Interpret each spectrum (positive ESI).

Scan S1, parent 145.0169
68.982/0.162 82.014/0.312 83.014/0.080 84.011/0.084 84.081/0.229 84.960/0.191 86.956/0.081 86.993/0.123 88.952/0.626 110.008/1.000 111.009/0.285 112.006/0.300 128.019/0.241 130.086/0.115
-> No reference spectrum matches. No formula scored well. Elutes at 57 s.

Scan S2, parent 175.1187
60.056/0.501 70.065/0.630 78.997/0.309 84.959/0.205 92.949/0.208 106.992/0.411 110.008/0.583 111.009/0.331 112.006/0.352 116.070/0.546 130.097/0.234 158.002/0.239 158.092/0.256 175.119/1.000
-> [M+H]+ of C6H14N4O2; probably Arginine, NC(N)=NCCCC(N)C(=O)O or a near isomer. Elutes at 58 s.

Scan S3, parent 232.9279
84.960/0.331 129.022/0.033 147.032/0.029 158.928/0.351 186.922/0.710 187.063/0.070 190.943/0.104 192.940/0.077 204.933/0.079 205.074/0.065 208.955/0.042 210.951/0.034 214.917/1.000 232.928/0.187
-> Reads as inorganic or metal-containing ion. Elutes at 61 s.

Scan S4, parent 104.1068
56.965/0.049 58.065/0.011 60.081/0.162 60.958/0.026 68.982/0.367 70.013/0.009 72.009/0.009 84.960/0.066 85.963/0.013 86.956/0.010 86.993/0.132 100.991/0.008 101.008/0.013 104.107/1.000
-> Composition C5H14NO+; not identified further. Elutes at 60 s.

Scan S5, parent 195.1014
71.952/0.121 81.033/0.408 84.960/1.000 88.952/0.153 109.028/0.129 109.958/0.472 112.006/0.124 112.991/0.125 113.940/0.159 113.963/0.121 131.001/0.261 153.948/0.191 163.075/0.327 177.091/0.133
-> Ion C11H15O3+, likely [M+H]+ of C11H14O3; structure open. Some main peaks are unassigned, so the spectrum may be mixed. Elutes at 56 s.

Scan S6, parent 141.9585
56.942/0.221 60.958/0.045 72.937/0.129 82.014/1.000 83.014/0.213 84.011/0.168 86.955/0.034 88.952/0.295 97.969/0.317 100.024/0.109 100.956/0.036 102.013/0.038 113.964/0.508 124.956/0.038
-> Probably not a sample metabolite as such: iron adduct ion, FeC3H4NO2+. This scan alone may not settle the call. Elutes at 59 s.

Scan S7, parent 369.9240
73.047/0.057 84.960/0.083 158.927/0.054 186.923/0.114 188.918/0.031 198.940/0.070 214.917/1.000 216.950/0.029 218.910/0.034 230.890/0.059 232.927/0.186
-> Reads as inorganic or metal-containing ion. Elutes at 57 s.

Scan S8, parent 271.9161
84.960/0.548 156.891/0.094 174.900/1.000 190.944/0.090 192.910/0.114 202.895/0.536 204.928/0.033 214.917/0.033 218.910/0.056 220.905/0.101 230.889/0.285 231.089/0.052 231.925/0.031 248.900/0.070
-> Reads as inorganic or metal-containing ion. Elutes at 60 s.

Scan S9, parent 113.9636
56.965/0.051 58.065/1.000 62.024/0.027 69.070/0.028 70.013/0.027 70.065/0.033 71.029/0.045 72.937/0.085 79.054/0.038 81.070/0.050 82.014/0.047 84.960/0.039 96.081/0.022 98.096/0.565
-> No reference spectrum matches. No formula scored well. Elutes at 60 s.

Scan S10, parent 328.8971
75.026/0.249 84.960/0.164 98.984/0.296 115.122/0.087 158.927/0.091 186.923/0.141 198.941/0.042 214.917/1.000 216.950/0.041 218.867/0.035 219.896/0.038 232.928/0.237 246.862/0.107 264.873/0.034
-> Reads as inorganic or metal-containing ion. Elutes at 58 s.

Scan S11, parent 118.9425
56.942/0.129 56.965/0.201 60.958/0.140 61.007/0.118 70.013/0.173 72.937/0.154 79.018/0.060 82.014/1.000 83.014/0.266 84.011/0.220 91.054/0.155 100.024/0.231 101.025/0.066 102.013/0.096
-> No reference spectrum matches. No formula scored well. Precursor loses CH2O2 to 72.937. Elutes at 61 s.

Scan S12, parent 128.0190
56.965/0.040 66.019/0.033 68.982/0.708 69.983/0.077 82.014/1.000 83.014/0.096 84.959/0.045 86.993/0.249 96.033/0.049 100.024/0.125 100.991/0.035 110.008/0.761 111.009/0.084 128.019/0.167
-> Probably not a sample metabolite as such: magnesium adduct ion, MgC3H6NO3+. Elutes at 57 s.

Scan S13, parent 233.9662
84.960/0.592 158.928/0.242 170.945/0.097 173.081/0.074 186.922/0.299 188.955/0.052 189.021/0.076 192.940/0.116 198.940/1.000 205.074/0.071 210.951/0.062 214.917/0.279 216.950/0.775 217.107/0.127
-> Reads as inorganic or metal-containing ion. Elutes at 56 s.

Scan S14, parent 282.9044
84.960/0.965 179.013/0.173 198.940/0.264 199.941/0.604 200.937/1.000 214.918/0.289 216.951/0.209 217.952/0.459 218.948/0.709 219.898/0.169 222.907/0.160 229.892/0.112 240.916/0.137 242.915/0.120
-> Reads as inorganic or metal-containing ion. Elutes at 62 s.

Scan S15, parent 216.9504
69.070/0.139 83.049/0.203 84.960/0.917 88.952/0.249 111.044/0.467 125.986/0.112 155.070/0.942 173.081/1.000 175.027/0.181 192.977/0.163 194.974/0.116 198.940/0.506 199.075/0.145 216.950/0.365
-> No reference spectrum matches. No formula scored well. Precursor loses H2O to 198.940. Elutes at 61 s.

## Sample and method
The study covers: Aspergillaceae sp., Meruliaceae sp.
Acquired on: Q Exactive Plus
Study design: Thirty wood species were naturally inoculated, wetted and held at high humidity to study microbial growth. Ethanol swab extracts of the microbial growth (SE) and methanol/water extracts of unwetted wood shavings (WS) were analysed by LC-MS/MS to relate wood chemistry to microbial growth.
Sample: material: surface swab of wetted wood coupon (microbial growth); method: reverse phase LC-MS/MS, Q Exactive Plus; extract: ethanol swab extract
Data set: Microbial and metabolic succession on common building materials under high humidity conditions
Tags: metabolomics, built environment, wood
MassIVE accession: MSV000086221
